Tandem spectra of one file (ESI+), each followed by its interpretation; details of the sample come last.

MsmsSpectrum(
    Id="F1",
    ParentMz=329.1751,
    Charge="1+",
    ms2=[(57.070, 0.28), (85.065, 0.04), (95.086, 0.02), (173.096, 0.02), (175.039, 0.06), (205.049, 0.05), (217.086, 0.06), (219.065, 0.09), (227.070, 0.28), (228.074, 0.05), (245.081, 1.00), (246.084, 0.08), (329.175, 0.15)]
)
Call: C20H25O4+; most likely C20H24O4 as [M+H]+. No structure assigned. Likely class: Coumarins and derivatives. Estimated probability 0.89. Eluted at 11.7 min.
Annotated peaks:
57.070 C4H9+
85.065 C5H9O+
175.039 C10H7O3+
205.049 C11H9O4+
217.086 C13H13O3+
219.065 C12H11O4+
227.070 C14H11O3+
245.081 C14H13O4+ (loss of C6H12)
329.175 C20H25O4+ precursor

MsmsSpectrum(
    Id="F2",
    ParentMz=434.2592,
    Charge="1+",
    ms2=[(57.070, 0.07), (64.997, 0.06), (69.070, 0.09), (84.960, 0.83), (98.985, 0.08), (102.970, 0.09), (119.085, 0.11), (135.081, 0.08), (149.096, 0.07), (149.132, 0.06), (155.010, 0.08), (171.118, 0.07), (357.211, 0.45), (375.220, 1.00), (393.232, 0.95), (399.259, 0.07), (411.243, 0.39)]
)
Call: Small ions: 149.132 C11H17+, 135.081 C9H11O+, 119.085 C9H11+, 69.070 C5H9+, 57.070 C4H9+. No confident formula. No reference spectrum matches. Eluted at 11.8 min.

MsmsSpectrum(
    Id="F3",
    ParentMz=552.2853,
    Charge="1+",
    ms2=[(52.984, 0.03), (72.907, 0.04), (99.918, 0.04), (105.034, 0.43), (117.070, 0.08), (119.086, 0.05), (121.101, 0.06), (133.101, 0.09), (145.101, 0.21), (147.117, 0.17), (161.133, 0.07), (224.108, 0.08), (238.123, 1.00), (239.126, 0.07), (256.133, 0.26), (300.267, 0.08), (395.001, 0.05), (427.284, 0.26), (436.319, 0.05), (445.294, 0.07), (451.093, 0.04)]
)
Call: C34H38N3O4+; most likely C34H34N2O4 as [M+NH4]+. No structure assigned. Estimated probability 0.79. Eluted at 11.7 min.
Candidates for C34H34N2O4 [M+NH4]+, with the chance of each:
O=C(NC(COC(=O)C(CCCc1ccccc1)NC(=O)c1ccccc1)Cc1ccccc1)c1ccccc1 (in silico): 14%
not listed: 86%
Annotated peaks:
105.034 C7H5O+
117.070 C9H9+
119.086 C9H11+
121.101 C9H13+
133.101 C10H13+
145.101 C11H13+
147.117 C11H15+
161.133 C12H17+
224.108 C15H14NO+
238.123 C16H16NO+
256.133 C16H18NO2+

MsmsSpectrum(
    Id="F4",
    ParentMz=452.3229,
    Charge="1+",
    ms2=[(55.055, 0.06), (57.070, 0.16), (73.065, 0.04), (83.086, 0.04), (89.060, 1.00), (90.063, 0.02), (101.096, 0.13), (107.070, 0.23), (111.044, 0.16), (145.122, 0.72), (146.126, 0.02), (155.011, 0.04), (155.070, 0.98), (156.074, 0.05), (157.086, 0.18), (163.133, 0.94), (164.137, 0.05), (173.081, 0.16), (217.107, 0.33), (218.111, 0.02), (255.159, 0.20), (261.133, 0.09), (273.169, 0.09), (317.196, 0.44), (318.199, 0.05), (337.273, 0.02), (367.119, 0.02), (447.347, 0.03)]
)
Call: Likely Bis[2-(2-butoxyethoxy)ethyl] hexandioate, CCCCOCCOCCOC(=O)CCCCC(=O)OCCOCCOCCCC (C22H42O8, [M+NH4]+). Estimated probability 0.71. Eluted at 11.7 min.
Candidates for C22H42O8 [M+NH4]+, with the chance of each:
Bis[2-(2-butoxyethoxy)ethyl] hexandioate, CCCCOCCOCCOC(=O)CCCCC(=O)OCCOCCOCCCC: 71%
bis[2-(2-butoxyethoxy)ethyl] 2-propylpropanedioate, CCCCOCCOCCOC(=O)C(CCC)C(=O)OCCOCCOCCCC: 3%
not listed: 26%
Annotated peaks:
55.055 C4H7+
57.070 C4H9+ (*CCCC)
73.065 C4H9O+ (*OCCCC)
89.060 C4H9O2+
101.096 C6H13O+ (*CCOCCCC)
107.070 C4H11O3+
111.044 C6H7O2+
145.122 C8H17O2+ (*CCOCCOCCCC)
155.070 C8H11O3+
157.086 C8H13O3+
163.133 C8H19O3+ (*OCCOCCOCCCC)
173.081 C8H13O4+
217.107 C10H17O5+

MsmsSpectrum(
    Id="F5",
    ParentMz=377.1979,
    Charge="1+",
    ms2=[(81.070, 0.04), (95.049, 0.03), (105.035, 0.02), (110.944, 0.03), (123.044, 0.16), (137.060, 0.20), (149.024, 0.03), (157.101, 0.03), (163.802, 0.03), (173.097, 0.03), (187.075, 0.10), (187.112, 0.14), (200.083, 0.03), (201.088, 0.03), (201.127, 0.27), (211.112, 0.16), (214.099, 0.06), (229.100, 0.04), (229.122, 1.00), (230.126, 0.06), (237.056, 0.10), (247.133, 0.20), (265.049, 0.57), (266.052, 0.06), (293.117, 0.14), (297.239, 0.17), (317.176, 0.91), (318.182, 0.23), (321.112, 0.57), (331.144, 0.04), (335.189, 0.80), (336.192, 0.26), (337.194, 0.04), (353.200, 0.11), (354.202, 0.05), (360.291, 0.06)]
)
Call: Ion formula probably C21H29O6+. Estimated probability 0.61. Eluted at 11.6 min.
Annotated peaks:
81.070 C6H9+
123.044 C7H7O2+
137.060 C8H9O2+
187.075 C12H11O2+
187.112 C13H15O+
201.127 C14H17O+
211.112 C15H15O+
229.122 C15H17O2+
247.133 C15H19O3+
293.117 C19H17O3+ (loss of C2H12O3)
317.176 C19H25O4+ (loss of C2H4O2)

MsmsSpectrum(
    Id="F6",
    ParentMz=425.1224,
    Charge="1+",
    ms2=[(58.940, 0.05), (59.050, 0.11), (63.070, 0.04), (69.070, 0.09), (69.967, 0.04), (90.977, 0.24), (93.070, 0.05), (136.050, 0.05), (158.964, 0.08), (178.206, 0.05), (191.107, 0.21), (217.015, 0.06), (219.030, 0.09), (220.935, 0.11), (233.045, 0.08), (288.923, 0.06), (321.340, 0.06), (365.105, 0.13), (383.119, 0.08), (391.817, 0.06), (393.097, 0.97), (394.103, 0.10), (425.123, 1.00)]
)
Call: Ion formula probably C23H21O8+. This scan alone may not settle the call. Estimated probability 0.84. Eluted at 11.7 min.
Annotated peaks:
59.050 C3H7O+
69.070 C5H9+
93.070 C7H9+
191.107 C12H15O2+
233.045 C12H9O5+
393.097 C22H17O7+ (loss of CH4O)
394.103 C22H18O7+•
425.123 C23H21O8+ precursor

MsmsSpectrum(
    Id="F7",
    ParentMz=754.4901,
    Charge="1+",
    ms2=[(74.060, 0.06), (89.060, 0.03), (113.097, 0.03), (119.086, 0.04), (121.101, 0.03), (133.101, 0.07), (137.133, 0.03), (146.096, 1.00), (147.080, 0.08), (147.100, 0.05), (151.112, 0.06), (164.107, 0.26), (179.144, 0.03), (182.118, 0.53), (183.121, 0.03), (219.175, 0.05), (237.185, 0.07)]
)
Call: Small ions: 164.107 C10H14NO+, 151.112 C10H15O+, 146.096 C10H12N+, 133.101 C10H13+, 74.060 C3H8NO+. Candidate ion formulas, none certain: C44H68NO9+, score 0.41. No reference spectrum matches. Eluted at 11.9 min.

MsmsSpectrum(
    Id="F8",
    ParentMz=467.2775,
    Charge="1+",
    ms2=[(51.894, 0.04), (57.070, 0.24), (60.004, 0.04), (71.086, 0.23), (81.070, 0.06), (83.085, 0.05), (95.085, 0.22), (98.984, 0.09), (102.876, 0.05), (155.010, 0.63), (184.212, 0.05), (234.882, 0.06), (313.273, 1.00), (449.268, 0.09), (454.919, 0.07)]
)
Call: Ion formula probably C22H44O8P+. Estimated probability 0.68. Eluted at 11.7 min.
Annotated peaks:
57.070 C4H9+
71.086 C5H11+
81.070 C6H9+
83.085 C6H11+
95.085 C7H11+
98.984 H4O4P+
155.010 C3H8O5P+
313.273 C19H37O3+
449.268 C22H42O7P+ (loss of H2O)

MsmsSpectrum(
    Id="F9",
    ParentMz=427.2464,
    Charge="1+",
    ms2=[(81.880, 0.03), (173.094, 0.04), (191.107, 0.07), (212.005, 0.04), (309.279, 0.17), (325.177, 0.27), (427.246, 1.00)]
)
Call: Tentatively lovastatin, CCC(C)C(=O)OC1CC(C)C=C2C=CC(C)C(CCC3CC(O)CC(=O)O3)C21 or a related isomer (C24H36O5, [M+Na]+). Likely class: Lactones. Estimated probability 0.63. Eluted at 11.8 min.
Candidates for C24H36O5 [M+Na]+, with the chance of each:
lovastatin, CCC(C)C(=O)OC1CC(C)C=C2C=CC(C)C(CCC3CC(O)CC(=O)O3)C21: 23%
CCC(C)C(=O)OC1CCC2CC23C=CC(C)C(CCC2CC(O)CC(=O)O2)C13: 6%
CCC(C)C(=O)OC1CCC=C2C=CC(C)C(CCC3CC(OC)CC(=O)O3)C21: 5%
CC(C)CC(=O)OC1CC(C)C=C2C=CC(C)C(CCC3CC(O)CC(=O)O3)C21: 4%
not listed: 62%
Annotated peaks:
173.094 C10H14NaO+
191.107 C12H15O2+
325.177 C19H26NaO3+
427.246 C24H36NaO5+ precursor

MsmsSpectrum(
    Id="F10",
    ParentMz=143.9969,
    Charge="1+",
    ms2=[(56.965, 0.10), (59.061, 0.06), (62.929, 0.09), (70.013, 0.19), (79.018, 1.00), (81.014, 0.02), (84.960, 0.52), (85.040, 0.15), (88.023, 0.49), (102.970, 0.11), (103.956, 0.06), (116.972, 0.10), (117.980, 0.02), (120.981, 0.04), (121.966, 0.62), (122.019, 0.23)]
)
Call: Small ions: 79.018 C5H3O+. No confident formula. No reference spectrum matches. Eluted at 11.9 min.

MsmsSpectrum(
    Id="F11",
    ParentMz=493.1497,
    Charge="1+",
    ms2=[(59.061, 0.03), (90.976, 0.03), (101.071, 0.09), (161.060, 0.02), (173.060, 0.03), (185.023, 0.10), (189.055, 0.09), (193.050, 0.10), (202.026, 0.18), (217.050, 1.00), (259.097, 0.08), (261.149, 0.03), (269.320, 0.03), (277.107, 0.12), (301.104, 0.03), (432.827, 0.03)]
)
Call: Small ions: 101.071 C4H9N2O+. Candidate ion formulas, none certain: C20H25N6O7S+, score 0.08. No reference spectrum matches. Eluted at 11.7 min.

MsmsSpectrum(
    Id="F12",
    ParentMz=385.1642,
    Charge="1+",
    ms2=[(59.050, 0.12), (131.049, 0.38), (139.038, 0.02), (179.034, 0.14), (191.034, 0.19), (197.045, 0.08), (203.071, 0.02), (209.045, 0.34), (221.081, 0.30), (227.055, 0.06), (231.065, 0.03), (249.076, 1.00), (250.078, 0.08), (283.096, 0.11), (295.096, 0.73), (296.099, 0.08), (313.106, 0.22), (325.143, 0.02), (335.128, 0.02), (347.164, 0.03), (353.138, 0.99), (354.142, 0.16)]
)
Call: Neutral losses: CH4O to 353.138. Candidate ion formulas, none certain: C22H25O6+, score 0.88. Under C22H25O6+: assigned ions: 353.138 C21H21O5+, 313.106 C18H17O5+, 295.096 C18H15O4+, 283.096 C17H15O4+, 249.076 C13H13O5+, 227.055 C10H11O6+, 221.081 C12H13O4+, 209.045 C10H9O5+, 197.045 C9H9O5+, 191.034 C10H7O4+, 179.034 C9H7O4+, 131.049 C9H7O+, 59.050 C3H7O+. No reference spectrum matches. Eluted at 11.8 min.

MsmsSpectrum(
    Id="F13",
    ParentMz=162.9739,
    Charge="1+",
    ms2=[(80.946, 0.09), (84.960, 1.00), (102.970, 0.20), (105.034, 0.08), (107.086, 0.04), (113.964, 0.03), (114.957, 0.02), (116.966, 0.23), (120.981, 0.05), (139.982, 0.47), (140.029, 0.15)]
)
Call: Likely calcium adduct ion: CaC3H7O3S+. Estimated probability 0.65. Eluted at 11.9 min.

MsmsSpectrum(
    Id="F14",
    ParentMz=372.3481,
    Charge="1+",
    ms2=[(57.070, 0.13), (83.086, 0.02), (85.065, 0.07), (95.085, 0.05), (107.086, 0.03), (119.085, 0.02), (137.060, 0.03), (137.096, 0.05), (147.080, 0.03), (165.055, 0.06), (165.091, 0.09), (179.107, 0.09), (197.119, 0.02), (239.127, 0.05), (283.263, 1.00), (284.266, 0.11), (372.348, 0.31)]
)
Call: Likely 2-hexadecanoyloxyethyl-(2-hydroxyethyl)-dimethylazanium, CCCCCCCCCCCCCCCC(=O)OCC[N+](C)(C)CCO or a close isomer (C22H46NO3, [M]+). Estimated probability 0.75. Eluted at 11.9 min.
Candidates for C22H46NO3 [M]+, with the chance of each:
2-hexadecanoyloxyethyl-(2-hydroxyethyl)-dimethylazanium, CCCCCCCCCCCCCCCC(=O)OCC[N+](C)(C)CCO: 75%
not listed: 25%
Annotated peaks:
57.070 C4H9+
85.065 C5H9O+
95.085 C7H11+
137.096 C9H13O+
283.263 C18H35O2+ (loss of C4H11NO)
372.348 C22H46NO3+ precursor

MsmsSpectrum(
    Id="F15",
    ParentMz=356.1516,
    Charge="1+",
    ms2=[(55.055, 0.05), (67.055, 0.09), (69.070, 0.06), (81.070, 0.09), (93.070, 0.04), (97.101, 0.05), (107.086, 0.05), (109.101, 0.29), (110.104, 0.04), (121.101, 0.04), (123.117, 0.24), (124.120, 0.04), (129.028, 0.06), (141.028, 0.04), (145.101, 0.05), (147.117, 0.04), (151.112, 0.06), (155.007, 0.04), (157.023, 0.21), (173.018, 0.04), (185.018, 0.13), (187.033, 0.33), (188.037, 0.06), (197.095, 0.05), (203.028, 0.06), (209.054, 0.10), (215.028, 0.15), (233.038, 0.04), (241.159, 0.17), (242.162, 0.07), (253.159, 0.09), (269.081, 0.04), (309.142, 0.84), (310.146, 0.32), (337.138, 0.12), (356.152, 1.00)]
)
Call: Small ions: 147.117 C11H15+, 145.101 C11H13+, 123.117 C9H15+, 121.101 C9H13+, 109.101 C8H13+, 107.086 C8H11+, 97.101 C7H13+, 81.070 C6H9+, 69.070 C5H9+, 67.055 C5H7+, 55.055 C4H7+. No confident formula. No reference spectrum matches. Eluted at 11.6 min.

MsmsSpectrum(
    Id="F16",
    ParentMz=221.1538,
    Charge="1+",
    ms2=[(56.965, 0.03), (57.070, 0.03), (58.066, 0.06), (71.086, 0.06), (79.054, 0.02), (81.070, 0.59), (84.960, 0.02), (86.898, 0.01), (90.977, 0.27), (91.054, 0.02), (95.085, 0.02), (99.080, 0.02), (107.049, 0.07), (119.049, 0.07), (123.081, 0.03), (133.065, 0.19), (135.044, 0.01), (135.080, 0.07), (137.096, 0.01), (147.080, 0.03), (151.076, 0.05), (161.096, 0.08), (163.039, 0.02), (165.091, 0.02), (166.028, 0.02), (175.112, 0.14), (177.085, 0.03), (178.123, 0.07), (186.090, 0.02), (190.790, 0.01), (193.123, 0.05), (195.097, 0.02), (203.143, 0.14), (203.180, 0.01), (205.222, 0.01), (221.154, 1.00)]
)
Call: Likely 1-(4-ethoxyphenyl)-4-methylpentan-1-one, CCOc1ccc(C(=O)CCC(C)C)cc1 (C14H20O2, [M+H]+). Likely class: Organooxygen compounds. Estimated probability 0.71. Eluted at 11.9 min.
Candidates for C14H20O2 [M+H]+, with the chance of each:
1-(4-ethoxyphenyl)-4-methylpentan-1-one, CCOc1ccc(C(=O)CCC(C)C)cc1: 71%
not listed: 29%
Annotated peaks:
57.070 C4H9+ (*CC(C)C)
71.086 C5H11+ (*CCC(C)C)
81.070 C6H9+
107.049 C7H7O+
119.049 C8H7O+
123.081 C8H11O+ (*c1ccc(OCC)cc1)
133.065 C9H9O+ (loss of C5H12O)
135.080 C9H11O+ (loss of C5H10O)
147.080 C10H11O+ (loss of C4H10O)
151.076 C9H11O2+ (*C(=O)c1ccc(OCC)cc1)
161.096 C11H13O+ (loss of C3H8O)
165.091 C10H13O2+ (*CC(=O)c1ccc(OCC)cc1)
175.112 C12H15O+ (loss of C2H6O)
193.123 C12H17O2+ (loss of C2H4)
203.143 C14H19O+ (loss of H2O)
221.154 C14H21O2+ precursor

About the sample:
Acquired on: Q-Exactive plus
Method: MS1 resolution 17K, TOP8
Run type: standard
Material: NIH standard mixture
Dose: concentration level 1
Title: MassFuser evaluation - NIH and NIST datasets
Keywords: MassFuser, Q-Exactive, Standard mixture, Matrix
